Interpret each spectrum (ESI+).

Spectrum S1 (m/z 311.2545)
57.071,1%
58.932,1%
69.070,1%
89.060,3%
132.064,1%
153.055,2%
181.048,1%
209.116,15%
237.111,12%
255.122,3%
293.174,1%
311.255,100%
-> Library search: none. No formula scored well. By mass alone: 89.060 C4H9O2+, 69.070 C5H9+, 57.071 C4H9+. Possible markers: 89.060 (polyethylene glycol unit). It comes off at 1.9 min.

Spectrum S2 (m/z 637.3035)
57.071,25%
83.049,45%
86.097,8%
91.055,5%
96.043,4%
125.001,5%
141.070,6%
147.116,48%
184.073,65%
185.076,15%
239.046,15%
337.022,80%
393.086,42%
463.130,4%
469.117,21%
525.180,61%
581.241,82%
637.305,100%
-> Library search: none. No formula scored well. By mass alone: 147.116 C11H15+, 141.070 C11H9+, 91.055 C7H7+, 86.097 C5H12N+, 83.049 C5H7O+, 57.071 C4H9+. It comes off at 1.9 min.

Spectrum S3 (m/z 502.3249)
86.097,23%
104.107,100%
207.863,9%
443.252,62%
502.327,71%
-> Likely formula C24H50NO6P ([M+Na]+, ion C24H50NNaO6P+). Likely class: Glycerophospholipids. It comes off at 1.9 min.
Peaks:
- 502.327 C24H50NNaO6P+ (precursor)
- 104.107 C5H14NO+
- 86.097 C5H12N+

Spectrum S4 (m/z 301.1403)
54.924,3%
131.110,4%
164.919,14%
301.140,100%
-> Ion formula C16H22NaO4+; adduct and structure open. Another ion of the same compound would help confirm this. It comes off at 2.2 min.

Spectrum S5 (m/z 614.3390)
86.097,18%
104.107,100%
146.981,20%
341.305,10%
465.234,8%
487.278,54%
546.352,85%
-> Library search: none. No formula scored well. By mass alone: 104.107 C5H14NO+, 86.097 C5H12N+. Possible markers: 104.107 (choline), 86.097 (leucine or isoleucine immonium). It comes off at 2.4 min.

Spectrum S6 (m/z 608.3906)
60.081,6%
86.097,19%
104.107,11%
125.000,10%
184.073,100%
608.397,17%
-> A weak lead: PC 22:1;O, C30H58NO9P, [M+H]+. It comes off at 2.3 min.
Peaks:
- 608.397 C30H59NO9P+ (precursor)
- 184.073 C5H15NO4P+
- 125.000 C2H6O4P+
- 104.107 C5H14NO+
- 86.097 C5H12N+
- 60.081 C3H10N+

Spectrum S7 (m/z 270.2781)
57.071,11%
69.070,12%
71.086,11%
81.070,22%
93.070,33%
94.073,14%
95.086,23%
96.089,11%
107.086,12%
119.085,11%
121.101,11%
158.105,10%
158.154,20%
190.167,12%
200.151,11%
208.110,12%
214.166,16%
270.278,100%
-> Tentative composition C17H36NO+. Possibly formed in the source. It comes off at 2.0 min.

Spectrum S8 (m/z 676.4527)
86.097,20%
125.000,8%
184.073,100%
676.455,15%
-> Tentative composition C35H67NO9P+. It comes off at 2.1 min.
Peaks:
- 676.455 C35H67NO9P+ (precursor)
- 184.073 C5H15NO4P+
- 125.000 C2H6O4P+
- 86.097 C5H12N+

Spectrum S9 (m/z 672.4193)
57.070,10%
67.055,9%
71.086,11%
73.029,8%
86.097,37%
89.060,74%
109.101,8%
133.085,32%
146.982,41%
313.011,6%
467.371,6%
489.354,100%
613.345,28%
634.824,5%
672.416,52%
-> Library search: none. No formula scored well. By mass alone: 109.101 C8H13+, 89.060 C4H9O2+, 86.097 C5H12N+, 73.029 C3H5O2+, 71.086 C5H11+, 67.055 C5H7+, 57.070 C4H9+. Possible markers: 89.060 (polyethylene glycol unit), 86.097 (leucine or isoleucine immonium). It comes off at 2.0 min.

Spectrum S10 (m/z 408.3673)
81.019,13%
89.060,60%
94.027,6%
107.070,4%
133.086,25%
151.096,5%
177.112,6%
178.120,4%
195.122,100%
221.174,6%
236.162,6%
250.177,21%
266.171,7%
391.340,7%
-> Likely formula C22H46O5 ([M+NH4]+, ion C22H50NO5+). Likely class: Organooxygen compounds. It comes off at 2.3 min.
Peaks:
- 221.174 C11H25O4+
- 195.122 C8H19O5+
- 151.096 C6H15O4+
- 107.070 C4H11O3+
- 81.019 CH5O4+
Possible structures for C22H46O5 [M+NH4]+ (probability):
- 0.30 2-[2-[2-(2-tetradecoxyethoxy)ethoxy]ethoxy]ethanol, CCCCCCCCCCCCCCOCCOCCOCCOCCO
- 0.03 CCCCCCCCCCCCC(C)OCCOCCOCCOCCO (in silico)
- 0.67 other

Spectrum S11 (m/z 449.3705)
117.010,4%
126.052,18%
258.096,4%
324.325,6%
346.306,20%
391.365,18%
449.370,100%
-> Likely formula C25H50N2O3 ([M+Na]+, ion C25H50N2NaO3+). Likely class: Carboxylic acids and derivatives. Another ion of the same compound would help confirm this. It comes off at 2.3 min.
Peaks:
- 449.370 C25H50N2NaO3+ (precursor)
- 391.365 C23H48N2NaO+ (C2H2O2 lost)
- 126.052 C4H9NNaO2+

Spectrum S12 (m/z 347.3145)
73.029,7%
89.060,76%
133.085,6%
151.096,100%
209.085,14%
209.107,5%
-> [M+H]+ of C20H42O4; probably 2-[2-(2-tetradecoxyethoxy)ethoxy]ethanol, CCCCCCCCCCCCCCOCCOCCOCCO or a near isomer. Likely class: Organooxygen compounds. It comes off at 2.2 min.
Peaks:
- 151.096 C6H15O4+
- 73.029 C3H5O2+
Possible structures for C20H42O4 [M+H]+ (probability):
- 0.72 2-[2-(2-tetradecoxyethoxy)ethoxy]ethanol, CCCCCCCCCCCCCCOCCOCCOCCO
- 0.28 other

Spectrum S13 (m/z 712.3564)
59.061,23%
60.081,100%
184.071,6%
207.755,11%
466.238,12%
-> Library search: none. No formula scored well. By mass alone: 60.081 C3H10N+, 59.061 C2H7N2+. It comes off at 2.2 min.

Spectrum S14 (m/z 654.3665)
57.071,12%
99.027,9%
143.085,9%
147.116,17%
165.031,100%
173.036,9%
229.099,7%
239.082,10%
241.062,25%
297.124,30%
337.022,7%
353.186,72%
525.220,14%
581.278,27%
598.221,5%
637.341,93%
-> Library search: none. No formula scored well. By mass alone: 143.085 C11H11+, 57.071 C4H9+. It comes off at 2.3 min.

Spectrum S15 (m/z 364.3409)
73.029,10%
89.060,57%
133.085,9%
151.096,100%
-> [M+NH4]+ of C20H42O4; a weak lead is 2-[2-(2-tetradecoxyethoxy)ethoxy]ethanol, CCCCCCCCCCCCCCOCCOCCOCCO or something close to it. Likely class: Organooxygen compounds. It comes off at 2.2 min.
Peaks:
- 151.096 C6H15O4+
- 73.029 C3H5O2+
Possible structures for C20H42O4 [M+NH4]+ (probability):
- 0.51 2-[2-(2-tetradecoxyethoxy)ethoxy]ethanol, CCCCCCCCCCCCCCOCCOCCOCCO
- 0.05 2-[2-(2-tetradecan-2-yloxyethoxy)ethoxy]ethanol, CCCCCCCCCCCCC(C)OCCOCCOCCO
- 0.44 other

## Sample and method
Sample origin: Homo sapiens
Mass spectrometer: Q-Exactive HF
Time: before training
Treatment: before mindfulness training (control)
Dataset: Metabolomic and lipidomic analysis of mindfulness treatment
